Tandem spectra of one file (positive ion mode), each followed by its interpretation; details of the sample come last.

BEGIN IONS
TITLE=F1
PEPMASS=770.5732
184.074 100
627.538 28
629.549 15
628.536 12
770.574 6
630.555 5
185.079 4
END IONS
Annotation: Ion formula probably C43H81NO8P+. Class: Glycerophospholipids. Estimated probability 0.88. Eluted at 10.0 min.
Peak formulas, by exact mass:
  770.574 = C43H81NO8P+ (precursor)
  629.549 = C41H73O4+
  627.538 = C41H71O4+
  184.074 = C5H15NO4P+

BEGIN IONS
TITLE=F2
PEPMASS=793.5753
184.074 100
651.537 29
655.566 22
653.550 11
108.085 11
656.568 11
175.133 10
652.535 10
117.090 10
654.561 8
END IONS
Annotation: Formula: undetermined. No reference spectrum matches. Eluted at 10.4 min.

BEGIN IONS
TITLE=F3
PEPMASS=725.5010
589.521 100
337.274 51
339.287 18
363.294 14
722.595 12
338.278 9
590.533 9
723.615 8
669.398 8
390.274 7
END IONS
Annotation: Formula: undetermined. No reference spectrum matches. Eluted at 10.5 min.

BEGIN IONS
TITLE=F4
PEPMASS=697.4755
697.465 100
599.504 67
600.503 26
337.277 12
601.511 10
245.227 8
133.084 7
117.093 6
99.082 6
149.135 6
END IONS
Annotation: Small ions: 99.082 C6H11O+. Formula: undetermined. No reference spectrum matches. Eluted at 10.6 min.

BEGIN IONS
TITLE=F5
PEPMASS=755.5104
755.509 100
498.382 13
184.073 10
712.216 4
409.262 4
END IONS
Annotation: Ion formula probably C42H73N2NaO6P+. Estimated probability 0.68. Eluted at 11.2 min.

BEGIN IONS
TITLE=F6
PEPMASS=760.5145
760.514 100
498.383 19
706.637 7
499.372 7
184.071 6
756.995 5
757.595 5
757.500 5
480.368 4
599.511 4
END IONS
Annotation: Ion C40H75NO10P+, likely [M+H]+ of C40H74NO10P; structure open. Eluted at 11.6 min.

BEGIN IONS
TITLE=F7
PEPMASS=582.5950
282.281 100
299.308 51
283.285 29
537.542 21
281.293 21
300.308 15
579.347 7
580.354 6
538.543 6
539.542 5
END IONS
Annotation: Likely N-[2-(hexadecanoylamino)ethyl]octadecanamide, CCCCCCCCCCCCCCCCCC(=O)NCCNC(=O)CCCCCCCCCCCCCCC or a close isomer (C36H72N2O2, [M+NH4]+). Estimated probability 0.71. Eluted at 12.0 min.
Peak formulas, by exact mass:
  299.308 = C18H39N2O+
  282.281 = C18H36NO+
Chance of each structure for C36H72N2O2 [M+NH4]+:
  N-[2-(hexadecanoylamino)ethyl]octadecanamide, CCCCCCCCCCCCCCCCCC(=O)NCCNC(=O)CCCCCCCCCCCCCCC 71%
  something else 29%

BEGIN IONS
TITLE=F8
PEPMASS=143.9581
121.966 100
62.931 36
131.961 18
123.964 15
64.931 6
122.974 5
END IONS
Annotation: Reads as inorganic or metal-containing ion. Estimated probability 0.80. Eluted at 12.7 min.

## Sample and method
Source given for the study: food metagenome
Acquired on: maXis
Preparation in this study: Standard ethanol extraction of food; C18 reversed-phase UHPLC, Bruker maXis Impact, positive polarity LC-MS/MS.
Study design: Untargeted metabolomics of a plate of diverse complex foods from the Global FoodOmics project, extracted with ethanol. The runs cover many different foods with no controlled comparison, plus solvent blanks and a standard mix.
Material: White_potato_french_fries_NS_as_to_from_fresh_or_frozen
Extract: ethanol
Method: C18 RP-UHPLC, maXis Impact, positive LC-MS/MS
Project: GFOP - Food - Plate13 complex
Keywords: Global FoodOmics, GFOP, food, complex foods, metabolome, microbiome
